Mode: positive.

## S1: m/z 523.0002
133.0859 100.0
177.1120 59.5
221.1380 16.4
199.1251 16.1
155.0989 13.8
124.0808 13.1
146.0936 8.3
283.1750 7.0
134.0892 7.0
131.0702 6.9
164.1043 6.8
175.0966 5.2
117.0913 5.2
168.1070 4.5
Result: Small ions: 133.0859 C6H13O3+, 131.0702 C6H11O3+, 117.0913 C6H13O2+. Often a marker: 133.0859 (polyethylene glycol unit); isomers are possible. No confident formula. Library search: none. Retention 8.7 min.

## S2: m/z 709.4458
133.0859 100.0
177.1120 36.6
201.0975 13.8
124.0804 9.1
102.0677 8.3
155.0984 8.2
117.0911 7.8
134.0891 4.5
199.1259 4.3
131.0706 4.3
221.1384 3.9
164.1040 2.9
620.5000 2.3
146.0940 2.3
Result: Small ions: 133.0859 C6H13O3+, 117.0911 C6H13O2+. Often a marker: 133.0859 (polyethylene glycol unit); isomers are possible. No confident formula. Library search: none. Retention 8.6 min.

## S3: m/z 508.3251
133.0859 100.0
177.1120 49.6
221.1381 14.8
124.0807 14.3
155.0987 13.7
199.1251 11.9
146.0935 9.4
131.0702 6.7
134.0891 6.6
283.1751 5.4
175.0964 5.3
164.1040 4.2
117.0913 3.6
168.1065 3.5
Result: Small ions: 133.0859 C6H13O3+, 131.0702 C6H11O3+. Often a marker: 133.0859 (polyethylene glycol unit); isomers are possible. No confident formula. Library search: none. Retention 8.7 min.

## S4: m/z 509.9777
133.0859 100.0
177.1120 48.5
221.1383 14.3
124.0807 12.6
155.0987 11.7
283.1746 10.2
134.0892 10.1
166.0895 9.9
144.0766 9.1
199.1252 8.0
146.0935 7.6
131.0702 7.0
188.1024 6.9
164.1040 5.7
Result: Small ions: 133.0859 C6H13O3+, 131.0702 C6H11O3+. Often a marker: 133.0859 (polyethylene glycol unit); isomers are possible. No confident formula. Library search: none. Retention 8.7 min.

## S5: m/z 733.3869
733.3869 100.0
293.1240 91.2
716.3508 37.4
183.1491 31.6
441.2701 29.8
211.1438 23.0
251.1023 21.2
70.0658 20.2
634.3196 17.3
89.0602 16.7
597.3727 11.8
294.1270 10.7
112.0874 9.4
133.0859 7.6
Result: Small ions: 133.0859 C6H13O3+, 112.0874 C5H10N3+, 89.0602 C4H9O2+, 70.0658 C4H8N+. Often a marker: 89.0602 (polyethylene glycol unit), 70.0658 (proline immonium); isomers are possible. No confident formula. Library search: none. Retention 8.7 min.

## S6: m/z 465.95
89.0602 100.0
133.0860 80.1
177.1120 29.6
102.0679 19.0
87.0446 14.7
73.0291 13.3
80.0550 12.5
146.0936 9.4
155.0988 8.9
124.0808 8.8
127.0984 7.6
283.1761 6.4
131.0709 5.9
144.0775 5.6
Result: Small ions: 144.0775 C5H10N3O2+, 133.0860 C6H13O3+, 131.0709 C6H11O3+, 127.0984 C5H11N4+, 89.0602 C4H9O2+, 87.0446 C4H7O2+, 73.0291 C3H5O2+. Often a marker: 133.0860 (polyethylene glycol unit), 89.0602 (polyethylene glycol unit); isomers are possible. No confident formula. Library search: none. Retention 8.6 min.

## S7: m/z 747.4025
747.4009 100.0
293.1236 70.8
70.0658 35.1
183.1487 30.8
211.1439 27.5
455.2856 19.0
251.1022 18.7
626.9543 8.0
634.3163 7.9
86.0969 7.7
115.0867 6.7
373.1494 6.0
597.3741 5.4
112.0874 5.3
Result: Small ions: 115.0867 C5H11N2O+, 112.0874 C5H10N3+, 86.0969 C5H12N+, 70.0658 C4H8N+. Often a marker: 70.0658 (proline immonium); isomers are possible. No confident formula. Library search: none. Retention 8.7 min.

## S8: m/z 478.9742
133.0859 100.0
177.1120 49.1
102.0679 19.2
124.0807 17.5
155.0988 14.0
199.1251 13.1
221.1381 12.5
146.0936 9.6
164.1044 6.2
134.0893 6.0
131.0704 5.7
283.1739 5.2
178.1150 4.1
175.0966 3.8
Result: Small ions: 133.0859 C6H13O3+, 131.0704 C6H11O3+. Often a marker: 133.0859 (polyethylene glycol unit); isomers are possible. No confident formula. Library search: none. Retention 8.6 min.

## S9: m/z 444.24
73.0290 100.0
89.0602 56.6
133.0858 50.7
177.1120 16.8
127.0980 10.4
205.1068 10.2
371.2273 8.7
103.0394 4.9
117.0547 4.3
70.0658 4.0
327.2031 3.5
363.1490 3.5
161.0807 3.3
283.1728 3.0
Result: Small ions: 133.0858 C6H13O3+, 127.0980 C5H11N4+, 89.0602 C4H9O2+, 73.0290 C3H5O2+. Often a marker: 133.0858 (polyethylene glycol unit), 89.0602 (polyethylene glycol unit); isomers are possible. No confident formula. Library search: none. Retention 8.8 min.

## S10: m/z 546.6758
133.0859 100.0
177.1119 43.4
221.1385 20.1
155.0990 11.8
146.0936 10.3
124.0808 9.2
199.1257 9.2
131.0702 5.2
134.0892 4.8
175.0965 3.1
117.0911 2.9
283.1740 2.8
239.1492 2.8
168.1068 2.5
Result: Small ions: 133.0859 C6H13O3+, 131.0702 C6H11O3+. Often a marker: 133.0859 (polyethylene glycol unit); isomers are possible. No confident formula. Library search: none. Retention 8.8 min.

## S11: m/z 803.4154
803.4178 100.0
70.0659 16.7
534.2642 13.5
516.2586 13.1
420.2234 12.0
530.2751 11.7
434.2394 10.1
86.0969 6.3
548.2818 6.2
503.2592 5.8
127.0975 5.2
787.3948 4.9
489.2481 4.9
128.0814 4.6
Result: Small ions: 86.0969 C5H12N+, 70.0659 C4H8N+. Often a marker: 86.0969 (leucine or isoleucine immonium), 70.0659 (proline immonium); isomers are possible. No confident formula. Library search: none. Retention 8.6 min.

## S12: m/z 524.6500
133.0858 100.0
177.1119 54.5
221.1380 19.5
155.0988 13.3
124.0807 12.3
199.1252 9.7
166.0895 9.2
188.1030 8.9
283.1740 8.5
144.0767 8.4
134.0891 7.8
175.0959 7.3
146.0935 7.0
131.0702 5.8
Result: Small ions: 144.0767 C5H10N3O2+, 133.0858 C6H13O3+, 131.0702 C6H11O3+. Often a marker: 133.0858 (polyethylene glycol unit); isomers are possible. No confident formula. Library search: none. Retention 8.7 min.

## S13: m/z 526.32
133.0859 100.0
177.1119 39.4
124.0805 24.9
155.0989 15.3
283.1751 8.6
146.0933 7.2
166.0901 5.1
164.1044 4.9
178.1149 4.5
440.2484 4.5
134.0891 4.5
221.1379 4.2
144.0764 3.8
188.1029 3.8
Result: Small ions: 146.0933 C5H12N3O2+, 133.0859 C6H13O3+. Often a marker: 133.0859 (polyethylene glycol unit); isomers are possible. No confident formula. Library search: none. Retention 8.8 min.

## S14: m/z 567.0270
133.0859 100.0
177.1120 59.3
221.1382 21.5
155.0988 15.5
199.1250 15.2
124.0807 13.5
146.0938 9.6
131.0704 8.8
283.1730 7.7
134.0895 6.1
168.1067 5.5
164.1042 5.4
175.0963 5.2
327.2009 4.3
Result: Small ions: 133.0859 C6H13O3+, 131.0704 C6H11O3+. Often a marker: 133.0859 (polyethylene glycol unit); isomers are possible. No confident formula. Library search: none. Retention 8.8 min.

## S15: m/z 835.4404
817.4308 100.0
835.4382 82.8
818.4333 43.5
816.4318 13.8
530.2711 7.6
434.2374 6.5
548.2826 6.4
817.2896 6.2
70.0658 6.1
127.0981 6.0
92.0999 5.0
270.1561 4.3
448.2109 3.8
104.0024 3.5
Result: Small ions: 127.0981 C5H11N4+, 70.0658 C4H8N+. No confident formula. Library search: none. Retention 8.7 min.

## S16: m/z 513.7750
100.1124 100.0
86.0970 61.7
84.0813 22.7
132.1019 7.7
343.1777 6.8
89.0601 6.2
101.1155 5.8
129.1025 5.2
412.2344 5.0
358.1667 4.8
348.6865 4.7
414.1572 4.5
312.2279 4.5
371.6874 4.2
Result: Small ions: 132.1019 C6H14NO2+, 129.1025 C6H13N2O+, 100.1124 C6H14N+, 89.0601 C4H9O2+, 86.0970 C5H12N+, 84.0813 C5H10N+. Often a marker: 86.0970 (leucine or isoleucine immonium), 84.0813 (lysine or pipecolate immonium); isomers are possible. No confident formula. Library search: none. Retention 8.7 min.

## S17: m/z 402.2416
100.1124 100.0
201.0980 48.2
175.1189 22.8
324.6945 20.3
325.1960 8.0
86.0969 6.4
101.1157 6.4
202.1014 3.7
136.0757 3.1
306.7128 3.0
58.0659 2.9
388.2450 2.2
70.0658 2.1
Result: Small ions: 100.1124 C6H14N+, 86.0969 C5H12N+. No confident formula. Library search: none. Retention 8.7 min.

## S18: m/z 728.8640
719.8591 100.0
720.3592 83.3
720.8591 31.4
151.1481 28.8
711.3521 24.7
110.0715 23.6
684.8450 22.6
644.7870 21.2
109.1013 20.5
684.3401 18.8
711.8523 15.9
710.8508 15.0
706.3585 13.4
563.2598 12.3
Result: Small ions: 151.1481 C11H19+, 110.0715 C5H8N3+, 109.1013 C8H13+. Often a marker: 110.0715 (histidine immonium); isomers are possible. No confident formula. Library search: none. Retention 8.8 min.

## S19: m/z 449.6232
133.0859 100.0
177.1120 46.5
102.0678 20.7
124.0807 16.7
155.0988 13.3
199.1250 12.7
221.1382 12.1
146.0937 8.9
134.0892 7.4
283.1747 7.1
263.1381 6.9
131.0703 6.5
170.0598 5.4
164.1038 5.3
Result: Small ions: 133.0859 C6H13O3+, 131.0703 C6H11O3+. Often a marker: 133.0859 (polyethylene glycol unit); isomers are possible. No confident formula. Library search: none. Retention 8.6 min.

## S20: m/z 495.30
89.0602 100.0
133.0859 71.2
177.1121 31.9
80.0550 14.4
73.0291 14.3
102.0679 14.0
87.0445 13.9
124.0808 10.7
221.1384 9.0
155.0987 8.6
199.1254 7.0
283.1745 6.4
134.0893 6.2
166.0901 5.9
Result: Small ions: 133.0859 C6H13O3+, 89.0602 C4H9O2+, 87.0445 C4H7O2+, 73.0291 C3H5O2+. Often a marker: 133.0859 (polyethylene glycol unit), 89.0602 (polyethylene glycol unit); isomers are possible. No confident formula. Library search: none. Retention 8.7 min.

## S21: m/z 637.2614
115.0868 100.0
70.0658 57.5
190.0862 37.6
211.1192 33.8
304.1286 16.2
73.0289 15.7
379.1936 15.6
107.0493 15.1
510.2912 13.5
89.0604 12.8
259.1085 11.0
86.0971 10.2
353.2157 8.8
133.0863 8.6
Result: Small ions: 133.0863 C6H13O3+, 115.0868 C5H11N2O+, 107.0493 C7H7O+, 89.0604 C4H9O2+, 86.0971 C5H12N+, 73.0289 C3H5O2+, 70.0658 C4H8N+. Often a marker: 70.0658 (proline immonium); isomers are possible. No confident formula. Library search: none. Retention 8.6 min.

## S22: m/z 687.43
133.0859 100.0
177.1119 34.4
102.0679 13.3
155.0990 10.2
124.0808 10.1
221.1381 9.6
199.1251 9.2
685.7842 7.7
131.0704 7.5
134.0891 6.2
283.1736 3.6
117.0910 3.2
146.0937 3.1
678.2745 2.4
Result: Small ions: 133.0859 C6H13O3+, 131.0704 C6H11O3+. Often a marker: 133.0859 (polyethylene glycol unit); isomers are possible. No confident formula. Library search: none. Retention 8.6 min.

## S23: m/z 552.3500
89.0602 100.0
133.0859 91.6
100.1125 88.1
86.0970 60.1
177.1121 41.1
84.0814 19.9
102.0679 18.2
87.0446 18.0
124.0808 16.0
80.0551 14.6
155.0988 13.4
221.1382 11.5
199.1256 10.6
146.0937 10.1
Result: Small ions: 133.0859 C6H13O3+, 100.1125 C6H14N+, 89.0602 C4H9O2+, 87.0446 C4H7O2+, 86.0970 C5H12N+, 84.0814 C5H10N+. Often a marker: 133.0859 (polyethylene glycol unit), 89.0602 (polyethylene glycol unit), 86.0970 (leucine or isoleucine immonium); isomers are possible. No confident formula. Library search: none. Retention 8.8 min.

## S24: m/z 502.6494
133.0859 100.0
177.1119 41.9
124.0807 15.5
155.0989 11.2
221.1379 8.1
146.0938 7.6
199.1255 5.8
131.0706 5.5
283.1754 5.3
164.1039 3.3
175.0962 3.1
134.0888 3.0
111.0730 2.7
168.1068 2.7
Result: Small ions: 133.0859 C6H13O3+, 131.0706 C6H11O3+. Often a marker: 133.0859 (polyethylene glycol unit); isomers are possible. No confident formula. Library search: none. Retention 8.7 min.

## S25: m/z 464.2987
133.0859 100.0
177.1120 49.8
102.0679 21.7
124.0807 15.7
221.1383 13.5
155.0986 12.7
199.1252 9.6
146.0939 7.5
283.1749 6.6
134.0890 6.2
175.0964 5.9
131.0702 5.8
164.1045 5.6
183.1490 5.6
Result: Small ions: 133.0859 C6H13O3+, 131.0702 C6H11O3+. Often a marker: 133.0859 (polyethylene glycol unit); isomers are possible. No confident formula. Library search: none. Retention 8.6 min.

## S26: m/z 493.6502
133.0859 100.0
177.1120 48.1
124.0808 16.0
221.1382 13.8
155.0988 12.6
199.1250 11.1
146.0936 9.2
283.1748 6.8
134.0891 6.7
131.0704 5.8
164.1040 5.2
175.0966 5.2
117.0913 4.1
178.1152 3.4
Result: Small ions: 133.0859 C6H13O3+, 131.0704 C6H11O3+. Often a marker: 133.0859 (polyethylene glycol unit); isomers are possible. No confident formula. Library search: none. Retention 8.7 min.

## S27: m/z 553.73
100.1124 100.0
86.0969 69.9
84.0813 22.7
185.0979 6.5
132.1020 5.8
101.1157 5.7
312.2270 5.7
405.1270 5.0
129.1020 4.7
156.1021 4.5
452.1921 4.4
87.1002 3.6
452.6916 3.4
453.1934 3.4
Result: Small ions: 132.1020 C6H14NO2+, 100.1124 C6H14N+, 86.0969 C5H12N+, 84.0813 C5H10N+. Often a marker: 86.0969 (leucine or isoleucine immonium), 84.0813 (lysine or pipecolate immonium); isomers are possible. No confident formula. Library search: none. Retention 8.7 min.

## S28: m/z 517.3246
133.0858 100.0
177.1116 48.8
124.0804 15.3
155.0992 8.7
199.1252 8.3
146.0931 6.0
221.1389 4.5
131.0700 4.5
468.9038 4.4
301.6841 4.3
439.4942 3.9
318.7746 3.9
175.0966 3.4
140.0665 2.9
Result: Small ions: 146.0931 C5H12N3O2+, 133.0858 C6H13O3+. Often a marker: 133.0858 (polyethylene glycol unit); isomers are possible. No confident formula. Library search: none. Retention 8.8 min.

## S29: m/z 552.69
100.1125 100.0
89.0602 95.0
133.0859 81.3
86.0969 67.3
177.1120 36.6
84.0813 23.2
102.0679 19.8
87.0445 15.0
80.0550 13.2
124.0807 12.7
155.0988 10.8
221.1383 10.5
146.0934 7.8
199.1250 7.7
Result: Small ions: 133.0859 C6H13O3+, 100.1125 C6H14N+, 89.0602 C4H9O2+, 87.0445 C4H7O2+, 86.0969 C5H12N+, 84.0813 C5H10N+. Often a marker: 133.0859 (polyethylene glycol unit), 89.0602 (polyethylene glycol unit), 86.0969 (leucine or isoleucine immonium); isomers are possible. No confident formula. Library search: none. Retention 8.8 min.

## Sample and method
Species: Theonella swinhoei
MS platform: Q Exactive
Preparation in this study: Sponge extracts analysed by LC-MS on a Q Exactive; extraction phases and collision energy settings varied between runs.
Material: sponge tissue
Title: Theonella swinhoei (white chemotype)
Repository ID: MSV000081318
